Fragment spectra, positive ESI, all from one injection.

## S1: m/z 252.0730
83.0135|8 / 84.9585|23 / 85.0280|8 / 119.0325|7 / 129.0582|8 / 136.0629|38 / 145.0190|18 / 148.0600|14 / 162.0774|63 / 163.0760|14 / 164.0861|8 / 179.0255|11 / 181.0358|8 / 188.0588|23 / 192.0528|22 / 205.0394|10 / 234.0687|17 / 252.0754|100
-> Low-mass fragments fit 162.0774 C7H8N5+, 85.0280 C4H5O2+. It comes off at 39 s.

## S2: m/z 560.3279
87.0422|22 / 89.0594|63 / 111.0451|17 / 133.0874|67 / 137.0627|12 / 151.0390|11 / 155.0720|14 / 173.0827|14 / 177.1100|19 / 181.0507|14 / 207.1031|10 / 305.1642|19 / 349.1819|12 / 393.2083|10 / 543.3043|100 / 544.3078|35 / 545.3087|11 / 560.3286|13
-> Low-mass fragments fit 89.0594 C4H9O2+. It comes off at 168 s.

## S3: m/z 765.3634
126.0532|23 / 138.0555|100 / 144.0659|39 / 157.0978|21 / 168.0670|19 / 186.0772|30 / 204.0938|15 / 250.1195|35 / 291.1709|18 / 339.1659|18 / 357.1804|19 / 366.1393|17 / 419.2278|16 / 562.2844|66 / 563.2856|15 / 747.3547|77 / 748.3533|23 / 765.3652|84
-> Low-mass fragments fit 144.0659 C6H10NO3+, 138.0555 C7H8NO2+. It comes off at 149 s.

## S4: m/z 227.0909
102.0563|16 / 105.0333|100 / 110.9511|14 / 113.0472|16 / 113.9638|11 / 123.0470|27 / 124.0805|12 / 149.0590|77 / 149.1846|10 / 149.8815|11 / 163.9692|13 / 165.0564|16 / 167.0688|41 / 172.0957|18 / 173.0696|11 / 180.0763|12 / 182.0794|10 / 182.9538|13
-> Neutral losses: C2H4O2 to 167.0688. It comes off at 50 s.

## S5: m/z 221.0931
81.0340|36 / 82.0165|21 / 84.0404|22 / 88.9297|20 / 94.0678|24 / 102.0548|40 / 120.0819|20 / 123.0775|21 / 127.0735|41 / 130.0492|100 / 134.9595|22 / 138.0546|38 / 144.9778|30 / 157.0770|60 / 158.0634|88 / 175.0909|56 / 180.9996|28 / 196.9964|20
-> Tentative composition C11H13N2O3+. Much of the strong signal is not assigned to this ion. It comes off at 40 s.

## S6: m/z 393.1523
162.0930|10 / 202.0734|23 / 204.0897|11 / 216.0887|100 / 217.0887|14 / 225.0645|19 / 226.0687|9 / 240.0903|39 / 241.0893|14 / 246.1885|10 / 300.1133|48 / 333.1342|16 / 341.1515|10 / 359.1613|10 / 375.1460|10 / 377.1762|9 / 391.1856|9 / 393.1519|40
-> [M+H]+ of C16H20N6O6; best candidate, uncertain: COC(=O)NC(C(=O)OC)C(O)Cc1c(C)nc2n(C)c3nc[nH]c3c(=O)n12. A better scan would help confirm this. It comes off at 164 s.
Peak assignments: m/z 393.1519 C16H21N6O6+ precursor; m/z 240.0903 C14H12N2O2+•; m/z 225.0645 C11H7N5O+•; m/z 216.0887 C10H10N5O+; m/z 204.0897 C11H12N2O2+•
Candidates for C16H20N6O6 [M+H]+, with the chance of each: COC(=O)NC(C(=O)OC)C(O)Cc1c(C)nc2n(C)c3nc[nH]c3c(=O)n12 (60%); not listed (40%)

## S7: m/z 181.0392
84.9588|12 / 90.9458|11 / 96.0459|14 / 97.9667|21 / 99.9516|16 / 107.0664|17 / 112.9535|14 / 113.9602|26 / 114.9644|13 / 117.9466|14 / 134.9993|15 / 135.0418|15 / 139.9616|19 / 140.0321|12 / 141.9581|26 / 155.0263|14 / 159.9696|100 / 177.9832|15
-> Reads as inorganic or metal-containing ion. It comes off at 137 s.

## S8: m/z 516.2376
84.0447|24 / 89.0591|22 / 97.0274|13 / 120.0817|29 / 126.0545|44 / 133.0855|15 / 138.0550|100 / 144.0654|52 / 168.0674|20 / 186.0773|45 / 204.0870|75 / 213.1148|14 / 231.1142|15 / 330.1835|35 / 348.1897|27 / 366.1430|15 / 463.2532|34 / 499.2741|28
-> Tentative composition C25H39ClNO8+. Class: Organooxygen compounds. It comes off at 167 s.
Peak assignments: m/z 330.1835 C17H29ClNO3+; m/z 231.1142 C12H20ClO2+; m/z 213.1148 C14H15NO+•; m/z 204.0870 C8H14NO5+; m/z 144.0654 C6H10NO3+; m/z 138.0550 C7H8NO2+; m/z 133.0855 C6H13O3+; m/z 126.0545 C6H8NO2+; m/z 120.0817 C8H10N+; m/z 89.0591 C4H9O2+; m/z 84.0447 C4H6NO+

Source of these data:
Species: Homo sapiens
Acquired on: maXis
Extract: 90% ethanol
Material: stool
Cesarean delivery: No
Clinical group: rotavirus vaccine responder
Treatment: antibiotic use: <6 months
Data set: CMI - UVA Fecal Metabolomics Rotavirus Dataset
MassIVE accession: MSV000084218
